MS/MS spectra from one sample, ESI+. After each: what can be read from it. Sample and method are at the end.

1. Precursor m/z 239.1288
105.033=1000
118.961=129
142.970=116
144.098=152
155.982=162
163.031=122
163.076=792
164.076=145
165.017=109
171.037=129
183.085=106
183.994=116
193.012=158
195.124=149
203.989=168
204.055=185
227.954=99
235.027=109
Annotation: Best ion formula, uncertain: C13H19O4+. Much of the strong signal is not assigned to this ion. tR 253 s.

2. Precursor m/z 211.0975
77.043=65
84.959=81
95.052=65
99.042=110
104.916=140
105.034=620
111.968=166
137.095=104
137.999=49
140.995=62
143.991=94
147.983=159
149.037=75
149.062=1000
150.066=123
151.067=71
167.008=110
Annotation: Ion formula C11H15O4+; adduct and structure open. A better scan would help confirm this. Much of the strong signal is not assigned to this ion. tR 268 s.

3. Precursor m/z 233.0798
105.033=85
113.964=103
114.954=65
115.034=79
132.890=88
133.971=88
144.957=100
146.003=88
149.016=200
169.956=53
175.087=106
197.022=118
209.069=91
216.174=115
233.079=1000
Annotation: Best ion formula, uncertain: C11H14NaO4+. A better scan would help confirm this. tR 294 s.

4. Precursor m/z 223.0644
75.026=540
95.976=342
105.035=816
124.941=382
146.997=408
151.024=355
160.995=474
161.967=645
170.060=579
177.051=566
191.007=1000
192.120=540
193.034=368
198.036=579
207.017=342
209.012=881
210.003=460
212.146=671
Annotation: Best ion formula, uncertain: C9H19S3+. Much of the strong signal is not assigned to this ion. tR 287 s.

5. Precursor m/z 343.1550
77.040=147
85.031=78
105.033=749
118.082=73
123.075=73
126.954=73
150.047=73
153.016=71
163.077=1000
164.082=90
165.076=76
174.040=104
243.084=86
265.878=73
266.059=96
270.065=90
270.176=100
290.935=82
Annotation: Ion formula C20H23O5+; adduct and structure open. tR 250 s.

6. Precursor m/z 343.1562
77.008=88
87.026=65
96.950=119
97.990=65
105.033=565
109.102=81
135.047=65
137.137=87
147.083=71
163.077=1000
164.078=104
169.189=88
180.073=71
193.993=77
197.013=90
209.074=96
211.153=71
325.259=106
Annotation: Best ion formula, uncertain: C20H23O5+. tR 282 s.

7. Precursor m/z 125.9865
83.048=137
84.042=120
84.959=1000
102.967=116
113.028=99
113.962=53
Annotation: Reads as calcium adduct ion (CaC3H4NO2+). Estimated probability 0.65. tR 278 s.

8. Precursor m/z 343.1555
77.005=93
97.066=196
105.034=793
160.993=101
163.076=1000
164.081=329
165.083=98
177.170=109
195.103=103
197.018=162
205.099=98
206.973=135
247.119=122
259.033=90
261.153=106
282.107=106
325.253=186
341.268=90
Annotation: Likely Di(propylene glycol) dibenzoate, CC(COCC(C)OC(=O)c1ccccc1)OC(=O)c1ccccc1 or a close isomer (C20H22O5, [M+H]+). Estimated probability 0.74. tR 280 s.
Peaks: 97.066 C6H9O+ | 105.034 C7H5O+ | 163.076 C10H11O2+ | 195.103 C11H15O3+
Candidates for C20H22O5 [M+H]+, with the chance of each: Di(propylene glycol) dibenzoate, CC(COCC(C)OC(=O)c1ccccc1)OC(=O)c1ccccc1, p=37% | 2-(2-benzoyloxypropoxy)propyl benzoate, CC(COC(=O)c1ccccc1)OCC(C)OC(=O)c1ccccc1, p=23% | 3-(3-benzoyloxypropoxy)propyl benzoate, O=C(OCCCOCCCOC(=O)c1ccccc1)c1ccccc1, p=10% | none of these, p=30%

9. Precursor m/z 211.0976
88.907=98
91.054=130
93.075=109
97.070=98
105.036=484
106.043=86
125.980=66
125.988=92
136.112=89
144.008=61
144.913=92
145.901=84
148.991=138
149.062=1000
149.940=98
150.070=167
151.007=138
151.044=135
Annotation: Ion formula C11H15O4+; adduct and structure open. A better scan would help confirm this. Much of the strong signal is not assigned to this ion. tR 265 s.

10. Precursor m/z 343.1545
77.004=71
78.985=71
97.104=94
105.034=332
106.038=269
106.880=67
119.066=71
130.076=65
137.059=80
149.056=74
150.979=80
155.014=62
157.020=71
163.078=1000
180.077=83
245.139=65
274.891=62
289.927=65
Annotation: Best ion formula, uncertain: C20H23O5+. Much of the strong signal is not assigned to this ion. tR 281 s.

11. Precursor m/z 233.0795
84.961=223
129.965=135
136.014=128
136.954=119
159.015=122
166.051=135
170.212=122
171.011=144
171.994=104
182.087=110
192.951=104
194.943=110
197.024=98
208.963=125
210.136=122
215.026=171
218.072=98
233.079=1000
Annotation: Best ion formula, uncertain: C11H14NaO4+. A better scan would help confirm this. Much of the strong signal is not assigned to this ion. tR 293 s.

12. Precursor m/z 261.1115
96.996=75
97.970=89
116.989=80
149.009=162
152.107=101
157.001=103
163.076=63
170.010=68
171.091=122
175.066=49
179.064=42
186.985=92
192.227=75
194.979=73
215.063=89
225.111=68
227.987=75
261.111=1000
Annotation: Best ion formula, uncertain: C13H18NaO4+. A better scan would help confirm this. tR 278 s.

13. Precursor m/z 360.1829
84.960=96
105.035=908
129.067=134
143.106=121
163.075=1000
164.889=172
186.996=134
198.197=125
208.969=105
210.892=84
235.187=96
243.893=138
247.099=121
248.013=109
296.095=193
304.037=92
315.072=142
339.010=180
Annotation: Best ion formula, uncertain: C20H26NO5+. A better scan would help confirm this. tR 255 s.

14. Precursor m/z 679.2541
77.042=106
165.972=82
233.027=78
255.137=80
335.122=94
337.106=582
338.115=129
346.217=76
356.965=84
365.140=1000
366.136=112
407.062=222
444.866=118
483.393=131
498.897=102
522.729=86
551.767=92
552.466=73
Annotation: Best ion formula, uncertain: C36H35N6O8+. A better scan would help confirm this. Estimated probability 0.78. tR 305 s.
Peaks: 255.137 C17H19O2+ | 346.217 C24H28NO+ | 407.062 C19H11N4O7+

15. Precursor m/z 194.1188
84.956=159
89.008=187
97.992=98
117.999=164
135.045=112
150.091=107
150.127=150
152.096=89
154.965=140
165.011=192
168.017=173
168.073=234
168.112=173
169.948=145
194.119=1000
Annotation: Best ion formula, uncertain: C11H16NO2+. A better scan would help confirm this. Much of the strong signal is not assigned to this ion. tR 290 s.

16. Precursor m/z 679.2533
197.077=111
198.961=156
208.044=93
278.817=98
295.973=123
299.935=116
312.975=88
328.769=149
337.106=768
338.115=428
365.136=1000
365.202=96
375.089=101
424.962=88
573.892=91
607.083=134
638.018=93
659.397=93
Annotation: Best ion formula, uncertain: C36H35N6O8+. A better scan would help confirm this. Estimated probability 0.78. tR 305 s.
Peaks: 208.044 C6H10NO7+ | 338.115 C18H16N3O4+

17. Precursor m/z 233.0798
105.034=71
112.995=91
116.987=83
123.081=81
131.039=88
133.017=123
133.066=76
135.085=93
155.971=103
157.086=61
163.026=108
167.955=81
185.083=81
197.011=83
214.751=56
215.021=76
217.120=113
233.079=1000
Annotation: Best ion formula, uncertain: C11H14NaO4+. A better scan would help confirm this. tR 263 s.

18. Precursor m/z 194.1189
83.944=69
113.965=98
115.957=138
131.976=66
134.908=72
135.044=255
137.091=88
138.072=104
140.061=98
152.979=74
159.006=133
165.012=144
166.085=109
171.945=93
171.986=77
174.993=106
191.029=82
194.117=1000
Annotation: Best ion formula, uncertain: C11H16NO2+. A better scan would help confirm this. tR 254 s.

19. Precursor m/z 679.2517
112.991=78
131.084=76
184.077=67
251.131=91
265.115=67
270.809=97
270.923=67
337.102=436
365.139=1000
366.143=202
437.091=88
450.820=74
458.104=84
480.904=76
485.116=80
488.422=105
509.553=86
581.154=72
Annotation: Best ion formula, uncertain: C36H35N6O8+. A better scan would help confirm this. Estimated probability 0.76. tR 296 s.
Peaks: 265.115 C8H17N4O6+ | 458.104 C29H16NO5+

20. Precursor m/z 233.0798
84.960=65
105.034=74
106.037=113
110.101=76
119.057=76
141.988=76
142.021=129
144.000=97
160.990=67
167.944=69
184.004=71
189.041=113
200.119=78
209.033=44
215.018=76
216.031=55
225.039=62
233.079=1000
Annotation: Best ion formula, uncertain: C11H14NaO4+. A better scan would help confirm this. tR 260 s.

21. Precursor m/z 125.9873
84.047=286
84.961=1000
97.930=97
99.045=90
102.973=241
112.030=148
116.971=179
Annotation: Reads as inorganic or metal-containing ion. Estimated probability 0.80. tR 297 s.

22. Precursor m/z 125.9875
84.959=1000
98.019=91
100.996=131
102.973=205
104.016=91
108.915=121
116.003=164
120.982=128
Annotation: Reads as inorganic or metal-containing ion. Estimated probability 0.80. tR 274 s.

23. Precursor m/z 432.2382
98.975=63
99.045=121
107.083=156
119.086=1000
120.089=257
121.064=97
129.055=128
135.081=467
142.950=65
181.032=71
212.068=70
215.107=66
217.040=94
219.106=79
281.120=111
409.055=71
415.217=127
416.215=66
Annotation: Best ion formula, uncertain: C24H34NO6+. Estimated probability 0.59. tR 267 s.
Peaks: 99.045 C5H7O2+ | 119.086 C9H11+ | 129.055 C6H9O3+ | 135.081 C9H11O+ | 215.107 C14H15O2+

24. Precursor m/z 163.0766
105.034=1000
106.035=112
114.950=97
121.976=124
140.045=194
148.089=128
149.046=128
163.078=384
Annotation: Ion formula C10H11O2+; adduct and structure open. A better scan would help confirm this. Estimated probability 0.91. tR 280 s.
Peaks: 105.034 C7H5O+ loss of C3H6O
Candidates, with the chance of each: Allyl benzoate, C=CCOC(=O)c1ccccc1 as [M+H]+, p=30% | Benzoylacetone, CC(=O)CC(=O)c1ccccc1 as [M+H]+, p=9% | 3-hydroxypropyl benzoate, O=C(OCCCO)c1ccccc1 as [M+H-H2O]+, p=5% | none of these, p=56%

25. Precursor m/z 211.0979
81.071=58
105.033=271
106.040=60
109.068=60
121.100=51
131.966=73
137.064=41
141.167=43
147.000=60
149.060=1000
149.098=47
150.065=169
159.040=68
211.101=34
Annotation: [M+H]+ of C11H14O4; best candidate, uncertain: 2-(2-Hydroxyethoxy)ethyl benzoate, O=C(OCCOCCO)c1ccccc1. A better scan would help confirm this. Estimated probability 0.69. tR 269 s.
Peaks: 105.033 C7H5O+ | 149.060 C9H9O2+ loss of C2H6O2
Candidates for C11H14O4 [M+H]+, with the chance of each: 2-(2-Hydroxyethoxy)ethyl benzoate, O=C(OCCOCCO)c1ccccc1, p=69% | none of these, p=31%

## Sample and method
MS platform: maXis
This injection: run type: blank
Dataset: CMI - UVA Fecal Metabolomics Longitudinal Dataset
